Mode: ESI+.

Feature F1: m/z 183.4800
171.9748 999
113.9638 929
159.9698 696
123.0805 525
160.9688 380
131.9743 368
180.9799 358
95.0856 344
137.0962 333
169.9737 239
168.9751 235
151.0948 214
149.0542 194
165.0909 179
No confident match or formula. Elutes at 355 s.

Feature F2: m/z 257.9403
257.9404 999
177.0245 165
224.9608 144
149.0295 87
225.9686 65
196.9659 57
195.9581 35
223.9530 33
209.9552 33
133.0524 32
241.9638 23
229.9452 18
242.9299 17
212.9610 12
Reads as inorganic or metal-containing ion. Elutes at 365 s.

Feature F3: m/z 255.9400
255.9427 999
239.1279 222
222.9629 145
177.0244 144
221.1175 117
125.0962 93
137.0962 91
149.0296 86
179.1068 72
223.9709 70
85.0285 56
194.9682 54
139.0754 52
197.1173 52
No annotation. Elutes at 366 s.

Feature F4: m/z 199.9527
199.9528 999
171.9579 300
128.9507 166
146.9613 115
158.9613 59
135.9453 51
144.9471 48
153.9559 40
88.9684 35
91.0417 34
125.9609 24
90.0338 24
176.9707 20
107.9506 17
Reads as inorganic or metal-containing ion. Elutes at 429 s.

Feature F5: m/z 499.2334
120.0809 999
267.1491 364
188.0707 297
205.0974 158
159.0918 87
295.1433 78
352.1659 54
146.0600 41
[M+H]+ of C29H30N4O4; probably NC(Cc1ccccc1)C(=O)NC(Cc1ccccc1)C(=O)NC(Cc1c[nH]c2ccccc12)C(=O)O or a near isomer. Likely class: Polypeptides. Elutes at 434 s.
Assigned peaks: 120.0809: C8H10N+ | 146.0600: C9H8NO+ | 159.0918: C10H11N2+ | 188.0707: C11H10NO2+ | 205.0974: C11H13N2O2+ | 267.1491: C17H19N2O+ | 295.1433: C18H19N2O2+ | 352.1659: C20H22N3O3+ (loss of C9H9NO)
Candidates for C29H30N4O4 [M+H]+, with the chance of each: NC(Cc1ccccc1)C(=O)NC(Cc1ccccc1)C(=O)NC(Cc1c[nH]c2ccccc12)C(=O)O 83% | something else 17%

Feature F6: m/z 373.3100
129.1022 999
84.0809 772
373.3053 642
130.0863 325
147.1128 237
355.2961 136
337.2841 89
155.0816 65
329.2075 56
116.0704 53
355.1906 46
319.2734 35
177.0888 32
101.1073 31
Fragments with one fitting formula: 155.0816 C7H11N2O2+, 147.1128 C6H15N2O2+, 130.0863 C6H12NO2+, 129.1022 C6H13N2O+, 116.0704 C5H10NO2+, 84.0809 C5H10N+. Elutes at 509 s.

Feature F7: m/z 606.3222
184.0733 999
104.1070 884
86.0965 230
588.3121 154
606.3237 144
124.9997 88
Precursor loses H2O to 588.3121. Tentative formulas, best first: C30H49NNaO10+ (score 0.62, explains 100%). If right, neutral C30H49NO10, [M+Na]+. Under C30H49NNaO10+: fragments: 588.3121 C30H47NNaO9+, 184.0733 C10H11NNaO+, 104.1070 C5H14NO+, 86.0965 C5H12N+. Elutes at 526 s.

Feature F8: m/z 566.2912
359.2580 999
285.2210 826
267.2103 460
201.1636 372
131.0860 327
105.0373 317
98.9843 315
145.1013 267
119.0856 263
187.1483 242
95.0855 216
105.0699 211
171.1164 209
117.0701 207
Fragments with one fitting formula: 171.1164 C13H15+, 131.0860 C10H11+, 119.0856 C9H11+, 117.0701 C9H9+, 105.0699 C8H9+, 95.0855 C7H11+. Elutes at 556 s.

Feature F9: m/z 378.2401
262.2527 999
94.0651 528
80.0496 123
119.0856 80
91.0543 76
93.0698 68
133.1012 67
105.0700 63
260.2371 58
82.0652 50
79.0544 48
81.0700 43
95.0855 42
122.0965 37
The ion is C18H37NO5P+. Elutes at 564 s.

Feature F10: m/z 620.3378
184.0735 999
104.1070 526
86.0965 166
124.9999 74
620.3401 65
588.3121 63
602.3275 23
Fragments with one fitting formula: 104.1070 C5H14NO+, 86.0965 C5H12N+. Elutes at 585 s.

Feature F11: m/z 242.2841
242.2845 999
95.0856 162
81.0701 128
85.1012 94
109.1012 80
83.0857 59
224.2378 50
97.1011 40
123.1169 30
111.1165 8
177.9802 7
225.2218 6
The ion is C16H36N+. Elutes at 587 s.

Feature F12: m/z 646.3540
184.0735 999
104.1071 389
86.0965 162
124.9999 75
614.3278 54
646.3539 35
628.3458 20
Fragments with one fitting formula: 104.1071 C5H14NO+, 86.0965 C5H12N+. Tentative formulas, best first: C28H57NO13P+ (score 0.49, explains 100%); C33H53NNaO10+ (score 0.11, explains 100%). Elutes at 592 s.

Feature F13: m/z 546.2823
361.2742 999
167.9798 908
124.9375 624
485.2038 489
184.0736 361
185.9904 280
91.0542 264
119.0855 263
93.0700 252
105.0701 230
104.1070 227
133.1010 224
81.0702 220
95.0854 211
Likely the lipid LPS 20:4 (C26H44NO9P, [M+H]+). Elutes at 595 s.
Assigned peaks: 81.0702: C6H9+ | 91.0542: C7H7+ | 93.0700: C7H9+ | 95.0854: C7H11+ | 104.1070: C5H14NO+ | 105.0701: C8H9+ | 119.0855: C9H11+ | 133.1010: C10H13+ | 184.0736: C5H15NO4P+ | 361.2742: C23H37O3+ (loss of C3H8NO6P)

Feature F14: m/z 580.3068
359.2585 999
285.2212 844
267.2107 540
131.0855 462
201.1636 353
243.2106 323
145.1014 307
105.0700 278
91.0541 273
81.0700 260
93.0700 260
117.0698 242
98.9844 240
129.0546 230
Fragments with one fitting formula: 131.0855 C10H11+, 129.0546 C6H9O3+, 117.0698 C9H9+, 105.0700 C8H9+, 93.0700 C7H9+, 91.0541 C7H7+, 81.0700 C6H9+. Tentative formulas, best first: C37H42NO5+ (score 0.17, explains 96%). Elutes at 599 s.

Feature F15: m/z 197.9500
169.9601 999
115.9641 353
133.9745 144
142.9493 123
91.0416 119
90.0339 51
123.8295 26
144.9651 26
Reads as inorganic or metal-containing ion. Elutes at 603 s.

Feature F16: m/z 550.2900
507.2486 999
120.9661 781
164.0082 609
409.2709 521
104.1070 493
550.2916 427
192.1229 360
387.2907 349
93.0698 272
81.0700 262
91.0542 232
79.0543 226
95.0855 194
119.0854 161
Tentatively the lipid LPE 22:5 (C27H46NO7P, [M+Na]+). Another ion of the same compound would help confirm this. Elutes at 610 s.
Assigned peaks: 79.0543: C6H7+ | 81.0700: C6H9+ | 91.0542: C7H7+ | 93.0698: C7H9+ | 95.0855: C7H11+ | 104.1070: C5H14NO+ | 119.0854: C9H11+ | 164.0082: C2H8NNaO4P+ | 192.1229: C8H18NO4+ | 387.2907: C25H39O3+ (loss of C2H7NNaO4P) | 409.2709: C25H38NaO3+ (loss of C2H8NO4P) | 507.2486: C25H41NaO7P+ (loss of C2H5N) | 550.2916: C27H46NNaO7P+ precursor

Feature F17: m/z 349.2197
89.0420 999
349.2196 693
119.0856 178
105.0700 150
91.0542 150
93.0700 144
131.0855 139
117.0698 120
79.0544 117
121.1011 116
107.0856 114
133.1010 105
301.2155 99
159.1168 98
Tentative formulas, best first: C21H33O2S+ (score 0.81, explains 96%). Under C21H33O2S+: assigned ions: 301.2155 C20H29O2+, 159.1168 C12H15+, 133.1010 C10H13+, 131.0855 C10H11+, 121.1011 C9H13+, 119.0856 C9H11+, 117.0698 C9H9+, 107.0856 C8H11+, 105.0700 C8H9+, 93.0700 C7H9+, 91.0542 C7H7+, 89.0420 C4H9S+, 79.0544 C6H7+. Elutes at 647 s.

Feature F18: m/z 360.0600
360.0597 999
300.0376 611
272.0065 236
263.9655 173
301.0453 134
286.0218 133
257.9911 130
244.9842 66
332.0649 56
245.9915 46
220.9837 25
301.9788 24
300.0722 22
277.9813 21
Tentative formulas, best first: C18H19BrNO2+ (score 0.09, explains 86%). Elutes at 652 s.

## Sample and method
Source given for the study: environmental samples
Mass spectrometer: Q Exactive
Latitude and longitude as deposited: 34.85 N, 121.59 W
Extract: PPL solid-phase extraction, methanol elution
Method: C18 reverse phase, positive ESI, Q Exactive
Material: seawater dissolved organic matter
Data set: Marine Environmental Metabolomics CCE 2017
